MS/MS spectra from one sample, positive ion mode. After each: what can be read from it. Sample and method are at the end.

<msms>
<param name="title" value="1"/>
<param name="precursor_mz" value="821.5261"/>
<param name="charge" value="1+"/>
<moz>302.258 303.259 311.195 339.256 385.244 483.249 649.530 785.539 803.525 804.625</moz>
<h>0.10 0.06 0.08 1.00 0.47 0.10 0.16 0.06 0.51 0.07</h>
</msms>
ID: Tentative composition C46H78O10P+. A better scan would help confirm this. tR 23.6 min.

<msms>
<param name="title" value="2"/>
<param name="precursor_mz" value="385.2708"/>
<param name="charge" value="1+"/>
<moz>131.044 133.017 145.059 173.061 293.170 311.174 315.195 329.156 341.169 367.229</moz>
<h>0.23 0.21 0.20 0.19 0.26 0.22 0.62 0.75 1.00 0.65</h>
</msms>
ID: Tentative composition C25H37O3+. Much of the strong signal is not assigned to this ion. tR 23.6 min.

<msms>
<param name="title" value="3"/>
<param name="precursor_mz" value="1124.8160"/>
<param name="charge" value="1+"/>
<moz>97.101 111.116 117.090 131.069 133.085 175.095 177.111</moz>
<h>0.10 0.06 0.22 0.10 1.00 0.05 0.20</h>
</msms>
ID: Tentative composition C56H118NO20+. tR 23.6 min.
Assigned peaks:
- 97.101 C7H13+
- 111.116 C8H15+
- 117.090 C6H13O2+
- 131.069 C6H11O3+
- 133.085 C6H13O3+
- 175.095 C8H15O4+
- 177.111 C8H17O4+
Possible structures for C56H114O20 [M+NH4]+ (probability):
- CCCCCCCCCCCCCCCCCCOCCOCCOCCOCCOCCOCCOCCOCCOCCOCCOCCOCCOCCOCCOCCOCCOCCOCCOCCO: 45%
- something else: 55%

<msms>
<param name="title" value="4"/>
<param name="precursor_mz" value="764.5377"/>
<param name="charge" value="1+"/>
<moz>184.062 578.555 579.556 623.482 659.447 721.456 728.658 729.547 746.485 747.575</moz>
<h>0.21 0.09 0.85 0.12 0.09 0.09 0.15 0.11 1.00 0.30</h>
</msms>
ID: Tentative composition C40H79NO10P+. tR 23.7 min.

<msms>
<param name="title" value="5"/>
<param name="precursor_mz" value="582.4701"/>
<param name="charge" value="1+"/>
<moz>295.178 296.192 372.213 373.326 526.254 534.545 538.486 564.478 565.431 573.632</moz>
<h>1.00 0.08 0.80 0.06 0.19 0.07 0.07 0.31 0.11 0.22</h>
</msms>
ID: Tentative composition C34H64NO6+. A better scan would help confirm this. tR 23.8 min.

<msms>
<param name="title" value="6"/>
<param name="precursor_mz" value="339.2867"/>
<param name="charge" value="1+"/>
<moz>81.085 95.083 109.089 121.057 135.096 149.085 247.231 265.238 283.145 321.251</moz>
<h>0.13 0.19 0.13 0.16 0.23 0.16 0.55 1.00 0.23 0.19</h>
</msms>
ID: Tentative composition C21H39O3+. A better scan would help confirm this. Much of the strong signal is not assigned to this ion. tR 23.8 min.

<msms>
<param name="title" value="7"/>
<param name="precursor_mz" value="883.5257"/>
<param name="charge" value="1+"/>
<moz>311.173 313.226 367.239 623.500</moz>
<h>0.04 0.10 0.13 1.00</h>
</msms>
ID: Tentatively the lipid PI 38:6 (C47H79O13P, [M+H]+). A better scan would help confirm this. tR 23.8 min.
Assigned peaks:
- 367.239 C28H31+
- 623.500 C41H67O4+

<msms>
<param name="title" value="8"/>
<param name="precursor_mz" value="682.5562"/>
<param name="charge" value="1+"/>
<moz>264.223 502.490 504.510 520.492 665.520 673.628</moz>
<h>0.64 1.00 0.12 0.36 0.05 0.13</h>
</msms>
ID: Tentative composition C40H76NO7+. A better scan would help confirm this. Much of the strong signal is not assigned to this ion. tR 23.9 min.

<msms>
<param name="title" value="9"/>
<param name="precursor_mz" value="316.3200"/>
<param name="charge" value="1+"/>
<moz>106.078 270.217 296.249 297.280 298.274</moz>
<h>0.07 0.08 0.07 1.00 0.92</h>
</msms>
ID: Tentative composition C19H42NO2+. A better scan would help confirm this. tR 23.9 min.

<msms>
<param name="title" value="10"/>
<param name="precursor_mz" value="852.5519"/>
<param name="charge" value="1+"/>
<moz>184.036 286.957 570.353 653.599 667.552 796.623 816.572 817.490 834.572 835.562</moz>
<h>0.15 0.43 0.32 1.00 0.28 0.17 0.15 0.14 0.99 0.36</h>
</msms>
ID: Tentative composition C43H83NO13P+. This ion alone may not settle the call. tR 24.0 min.

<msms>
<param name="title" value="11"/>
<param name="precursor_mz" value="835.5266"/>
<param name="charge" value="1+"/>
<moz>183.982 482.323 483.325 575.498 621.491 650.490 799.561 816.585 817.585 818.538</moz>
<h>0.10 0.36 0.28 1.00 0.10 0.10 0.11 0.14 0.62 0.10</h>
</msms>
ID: Likely formula C43H79O13P ([M+H]+, ion C43H80O13P+). tR 24.1 min.

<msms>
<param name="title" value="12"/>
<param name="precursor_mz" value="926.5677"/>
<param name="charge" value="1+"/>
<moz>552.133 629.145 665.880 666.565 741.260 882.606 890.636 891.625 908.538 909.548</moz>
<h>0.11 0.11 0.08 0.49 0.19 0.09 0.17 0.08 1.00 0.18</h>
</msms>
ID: Tentatively the lipid PI 40:7 (C49H81O13P, [M+NH4]+). A better scan would help confirm this. tR 24.1 min.
Assigned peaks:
- 908.538 C49H81O13P+•

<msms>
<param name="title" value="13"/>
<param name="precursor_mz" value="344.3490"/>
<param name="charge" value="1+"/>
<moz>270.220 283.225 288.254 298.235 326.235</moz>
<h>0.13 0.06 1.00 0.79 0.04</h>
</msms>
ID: Tentative composition C21H46NO2+. A better scan would help confirm this. Much of the strong signal is not assigned to this ion. tR 24.2 min.

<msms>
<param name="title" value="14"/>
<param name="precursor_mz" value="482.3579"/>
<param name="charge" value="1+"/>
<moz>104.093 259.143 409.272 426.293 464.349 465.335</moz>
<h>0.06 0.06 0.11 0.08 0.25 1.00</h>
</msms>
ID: Mass differences fit H2O to 464.349. Formula candidates: C31H48NO3+ 0.92. If C31H48NO3+: fragments: 465.335 C31H45O3+, 464.349 C31H46NO2+, 409.272 C27H37O3+. tR 24.2 min.

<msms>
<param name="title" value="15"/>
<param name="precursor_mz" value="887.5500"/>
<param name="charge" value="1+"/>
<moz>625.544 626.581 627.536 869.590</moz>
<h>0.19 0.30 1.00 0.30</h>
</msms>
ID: Tentative composition C47H82O13P+. The selected precursor is its M+2 isotope peak. tR 24.4 min.

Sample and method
Organism or sample type: Homo sapiens
Acquired on: LTQ Orbitrap Velos
Preparation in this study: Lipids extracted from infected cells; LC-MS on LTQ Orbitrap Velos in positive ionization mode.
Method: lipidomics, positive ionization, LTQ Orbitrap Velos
Dose: MOI 5
Strain: 2B4
Treatment: mock infection
Time: 72 h post-infection
Material: cells
Study: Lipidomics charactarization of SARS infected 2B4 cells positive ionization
